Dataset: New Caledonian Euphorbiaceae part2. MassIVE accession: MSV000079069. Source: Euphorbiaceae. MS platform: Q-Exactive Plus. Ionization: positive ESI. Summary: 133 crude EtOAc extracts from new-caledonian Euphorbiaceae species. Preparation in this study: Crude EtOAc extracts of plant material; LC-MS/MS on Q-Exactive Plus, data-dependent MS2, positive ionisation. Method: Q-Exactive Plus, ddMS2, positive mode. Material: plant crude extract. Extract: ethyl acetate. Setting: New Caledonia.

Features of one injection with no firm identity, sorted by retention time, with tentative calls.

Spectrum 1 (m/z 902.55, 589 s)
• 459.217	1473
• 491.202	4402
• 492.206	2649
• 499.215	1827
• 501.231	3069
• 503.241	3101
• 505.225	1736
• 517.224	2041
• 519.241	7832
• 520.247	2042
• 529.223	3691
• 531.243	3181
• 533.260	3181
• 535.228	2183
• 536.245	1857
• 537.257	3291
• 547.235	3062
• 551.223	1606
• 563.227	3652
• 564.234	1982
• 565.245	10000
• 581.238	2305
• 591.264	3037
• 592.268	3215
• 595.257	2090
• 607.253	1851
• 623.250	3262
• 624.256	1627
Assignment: Best ion formula, uncertain: C55H73N4O7+. What was isolated is the M+1 isotope of that ion.

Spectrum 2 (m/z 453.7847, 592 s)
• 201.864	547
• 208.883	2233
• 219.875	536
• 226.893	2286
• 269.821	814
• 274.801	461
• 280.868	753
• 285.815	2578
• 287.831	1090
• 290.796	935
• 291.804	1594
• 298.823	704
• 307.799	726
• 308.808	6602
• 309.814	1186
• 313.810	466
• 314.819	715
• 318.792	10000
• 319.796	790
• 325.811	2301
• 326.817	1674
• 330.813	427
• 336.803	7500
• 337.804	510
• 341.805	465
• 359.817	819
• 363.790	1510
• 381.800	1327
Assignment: Reads as inorganic or metal-containing ion.

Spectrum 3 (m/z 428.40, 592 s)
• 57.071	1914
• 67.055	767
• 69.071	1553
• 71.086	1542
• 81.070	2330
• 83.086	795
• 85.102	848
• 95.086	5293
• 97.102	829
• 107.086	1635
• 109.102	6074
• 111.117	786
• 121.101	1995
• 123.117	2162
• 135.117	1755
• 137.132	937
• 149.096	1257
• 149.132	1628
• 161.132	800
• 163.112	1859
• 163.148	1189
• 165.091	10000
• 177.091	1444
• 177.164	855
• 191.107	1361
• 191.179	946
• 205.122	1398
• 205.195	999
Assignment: Small ions: 163.112 C11H15O+, 149.132 C11H17+, 135.117 C10H15+, 123.117 C9H15+, 109.102 C8H13+, 107.086 C8H11+, 95.086 C7H11+, 81.070 C6H9+. No confident formula. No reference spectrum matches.

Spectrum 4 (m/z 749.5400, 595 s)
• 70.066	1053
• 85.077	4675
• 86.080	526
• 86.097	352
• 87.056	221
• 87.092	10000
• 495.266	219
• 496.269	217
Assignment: Small ions: 87.092 C4H11N2+, 85.077 C4H9N2+, 70.066 C4H8N+. No confident formula. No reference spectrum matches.

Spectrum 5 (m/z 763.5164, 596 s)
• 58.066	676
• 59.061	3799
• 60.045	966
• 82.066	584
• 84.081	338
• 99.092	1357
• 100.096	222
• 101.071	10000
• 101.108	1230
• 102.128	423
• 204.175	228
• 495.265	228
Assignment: Small ions: 101.108 C5H13N2+, 101.071 C4H9N2O+, 99.092 C5H11N2+, 82.066 C5H8N+. No confident formula. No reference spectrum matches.

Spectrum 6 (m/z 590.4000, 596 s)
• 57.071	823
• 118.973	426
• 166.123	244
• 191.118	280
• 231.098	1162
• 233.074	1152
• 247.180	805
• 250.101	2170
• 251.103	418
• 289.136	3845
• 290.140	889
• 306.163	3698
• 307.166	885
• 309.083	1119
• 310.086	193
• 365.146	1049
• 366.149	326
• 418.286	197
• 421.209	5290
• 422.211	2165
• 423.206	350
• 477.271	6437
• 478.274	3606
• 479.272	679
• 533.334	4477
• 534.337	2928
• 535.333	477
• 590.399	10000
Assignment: [M+H]+ of C33H56N4OS2; best candidate, uncertain: CCCCCCCCSc1nc(Nc2cc(C(C)(C)C)c(O)c(C(C)(C)C)c2)nc(SCCCCCCCC)n1. Likely class: Thioethers. What was isolated is the M+1 isotope of that ion.

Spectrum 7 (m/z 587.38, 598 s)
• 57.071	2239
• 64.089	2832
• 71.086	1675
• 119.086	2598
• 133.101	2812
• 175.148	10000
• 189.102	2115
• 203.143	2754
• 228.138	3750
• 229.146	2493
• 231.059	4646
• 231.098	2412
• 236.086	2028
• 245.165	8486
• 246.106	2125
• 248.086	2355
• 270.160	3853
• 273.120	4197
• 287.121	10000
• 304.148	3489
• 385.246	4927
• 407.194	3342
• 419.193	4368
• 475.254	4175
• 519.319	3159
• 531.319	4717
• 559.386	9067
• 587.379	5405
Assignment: Small ions: 133.101 C10H13+, 119.086 C9H11+, 71.086 C5H11+, 57.071 C4H9+. No confident formula. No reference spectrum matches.

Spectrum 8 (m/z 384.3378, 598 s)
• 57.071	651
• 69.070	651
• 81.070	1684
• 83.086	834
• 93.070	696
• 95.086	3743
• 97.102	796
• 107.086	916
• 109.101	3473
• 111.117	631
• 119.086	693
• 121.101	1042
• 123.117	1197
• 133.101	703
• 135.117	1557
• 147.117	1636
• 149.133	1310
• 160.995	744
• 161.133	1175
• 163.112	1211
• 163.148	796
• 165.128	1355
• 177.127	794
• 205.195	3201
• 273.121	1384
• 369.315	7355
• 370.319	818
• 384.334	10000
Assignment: Small ions: 165.128 C11H17O+, 163.112 C11H15O+, 149.133 C11H17+, 147.117 C11H15+, 135.117 C10H15+, 109.101 C8H13+, 95.086 C7H11+, 81.070 C6H9+. No confident formula. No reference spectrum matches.

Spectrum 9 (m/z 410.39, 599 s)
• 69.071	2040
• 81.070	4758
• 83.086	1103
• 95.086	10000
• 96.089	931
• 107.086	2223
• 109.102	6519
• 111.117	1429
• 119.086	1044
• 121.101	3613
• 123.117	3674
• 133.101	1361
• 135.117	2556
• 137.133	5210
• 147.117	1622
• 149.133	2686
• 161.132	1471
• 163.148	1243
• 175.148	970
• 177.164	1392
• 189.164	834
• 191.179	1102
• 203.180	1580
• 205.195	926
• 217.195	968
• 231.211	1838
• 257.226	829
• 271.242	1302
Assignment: Small ions: 149.133 C11H17+, 137.133 C10H17+, 135.117 C10H15+, 123.117 C9H15+, 109.102 C8H13+, 107.086 C8H11+, 95.086 C7H11+, 81.070 C6H9+. No confident formula. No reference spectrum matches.

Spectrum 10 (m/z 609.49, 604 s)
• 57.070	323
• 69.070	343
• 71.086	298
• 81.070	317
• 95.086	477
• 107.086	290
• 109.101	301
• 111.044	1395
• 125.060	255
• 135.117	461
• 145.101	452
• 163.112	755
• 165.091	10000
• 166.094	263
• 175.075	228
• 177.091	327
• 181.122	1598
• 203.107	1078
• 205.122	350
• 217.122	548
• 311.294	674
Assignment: Small ions: 163.112 C11H15O+, 111.044 C6H7O2+. No confident formula. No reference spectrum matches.

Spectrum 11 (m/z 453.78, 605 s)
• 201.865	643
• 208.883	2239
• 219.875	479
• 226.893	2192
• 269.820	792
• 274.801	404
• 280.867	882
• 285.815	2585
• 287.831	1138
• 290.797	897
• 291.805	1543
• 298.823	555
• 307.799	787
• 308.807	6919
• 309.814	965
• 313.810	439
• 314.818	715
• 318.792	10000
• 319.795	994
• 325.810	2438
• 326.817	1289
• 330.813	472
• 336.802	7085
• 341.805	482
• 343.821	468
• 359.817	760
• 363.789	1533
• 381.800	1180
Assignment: Reads as inorganic or metal-containing ion.

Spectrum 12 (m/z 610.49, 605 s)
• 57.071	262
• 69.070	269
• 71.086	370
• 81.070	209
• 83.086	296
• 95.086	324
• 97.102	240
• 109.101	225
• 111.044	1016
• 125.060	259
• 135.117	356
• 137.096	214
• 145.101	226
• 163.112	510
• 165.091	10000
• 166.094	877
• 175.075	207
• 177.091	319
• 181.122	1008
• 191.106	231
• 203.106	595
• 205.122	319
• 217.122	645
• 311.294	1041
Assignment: Small ions: 111.044 C6H7O2+. No confident formula. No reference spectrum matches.

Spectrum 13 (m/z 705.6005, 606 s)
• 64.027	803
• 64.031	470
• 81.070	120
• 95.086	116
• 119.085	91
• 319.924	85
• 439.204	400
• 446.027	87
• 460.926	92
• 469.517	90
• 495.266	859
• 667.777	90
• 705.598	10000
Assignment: Small ions: 119.085 C9H11+, 95.086 C7H11+, 81.070 C6H9+. No confident formula. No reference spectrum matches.

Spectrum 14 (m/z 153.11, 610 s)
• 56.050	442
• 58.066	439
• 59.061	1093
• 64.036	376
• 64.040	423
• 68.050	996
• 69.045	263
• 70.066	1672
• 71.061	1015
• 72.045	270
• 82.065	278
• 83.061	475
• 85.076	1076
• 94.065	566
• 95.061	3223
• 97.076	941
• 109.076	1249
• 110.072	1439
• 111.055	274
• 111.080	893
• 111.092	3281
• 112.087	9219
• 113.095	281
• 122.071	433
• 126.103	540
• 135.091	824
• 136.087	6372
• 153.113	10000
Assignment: Small ions: 85.076 C4H9N2+, 71.061 C3H7N2+, 70.066 C4H8N+. Commonly read as 70.066 (proline immonium), though other structures fit. No confident formula. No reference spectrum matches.

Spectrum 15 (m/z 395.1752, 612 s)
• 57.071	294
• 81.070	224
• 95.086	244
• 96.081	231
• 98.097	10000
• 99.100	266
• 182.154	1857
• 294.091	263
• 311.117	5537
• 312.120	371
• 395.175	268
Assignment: Small ions: 98.097 C6H12N+. No confident formula. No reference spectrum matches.

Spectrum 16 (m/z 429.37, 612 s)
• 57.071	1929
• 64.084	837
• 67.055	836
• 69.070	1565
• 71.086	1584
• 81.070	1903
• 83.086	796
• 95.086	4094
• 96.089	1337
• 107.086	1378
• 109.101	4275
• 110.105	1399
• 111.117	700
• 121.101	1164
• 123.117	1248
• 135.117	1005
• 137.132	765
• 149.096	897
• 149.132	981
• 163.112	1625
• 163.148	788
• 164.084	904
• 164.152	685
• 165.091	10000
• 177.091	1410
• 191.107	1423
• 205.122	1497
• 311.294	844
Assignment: Small ions: 163.112 C11H15O+, 123.117 C9H15+, 109.101 C8H13+, 107.086 C8H11+, 95.086 C7H11+, 81.070 C6H9+, 71.086 C5H11+, 69.070 C5H9+. No confident formula. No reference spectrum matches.

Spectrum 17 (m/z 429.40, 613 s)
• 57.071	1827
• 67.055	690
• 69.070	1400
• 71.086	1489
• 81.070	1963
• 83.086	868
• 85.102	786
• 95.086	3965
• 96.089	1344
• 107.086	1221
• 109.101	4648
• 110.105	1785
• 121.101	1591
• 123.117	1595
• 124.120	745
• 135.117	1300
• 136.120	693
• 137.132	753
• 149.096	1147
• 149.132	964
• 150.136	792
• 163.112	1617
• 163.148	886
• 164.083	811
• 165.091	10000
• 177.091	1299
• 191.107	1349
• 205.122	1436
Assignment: Best ion formula, uncertain: C30H51O+. What was isolated is the M+2 isotope of that ion.

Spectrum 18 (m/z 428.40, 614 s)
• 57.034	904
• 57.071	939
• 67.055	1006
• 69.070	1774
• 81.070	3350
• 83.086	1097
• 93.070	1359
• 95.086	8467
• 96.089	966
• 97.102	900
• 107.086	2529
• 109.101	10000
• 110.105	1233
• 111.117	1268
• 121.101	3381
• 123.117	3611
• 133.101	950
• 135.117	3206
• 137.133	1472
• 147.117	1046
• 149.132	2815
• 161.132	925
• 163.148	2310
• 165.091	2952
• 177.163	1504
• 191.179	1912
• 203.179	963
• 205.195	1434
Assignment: Small ions: 163.148 C12H19+, 149.132 C11H17+, 135.117 C10H15+, 123.117 C9H15+, 109.101 C8H13+, 107.086 C8H11+, 95.086 C7H11+, 81.070 C6H9+. No confident formula. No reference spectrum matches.

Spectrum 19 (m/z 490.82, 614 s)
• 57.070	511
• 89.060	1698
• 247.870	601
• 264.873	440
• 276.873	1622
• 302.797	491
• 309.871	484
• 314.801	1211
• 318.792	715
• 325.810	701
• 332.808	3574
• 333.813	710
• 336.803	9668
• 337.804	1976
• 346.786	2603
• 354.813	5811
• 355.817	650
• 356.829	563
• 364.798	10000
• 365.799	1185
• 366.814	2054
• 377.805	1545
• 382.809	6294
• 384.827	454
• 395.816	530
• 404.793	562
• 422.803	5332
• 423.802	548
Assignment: Reads as inorganic or metal-containing ion.
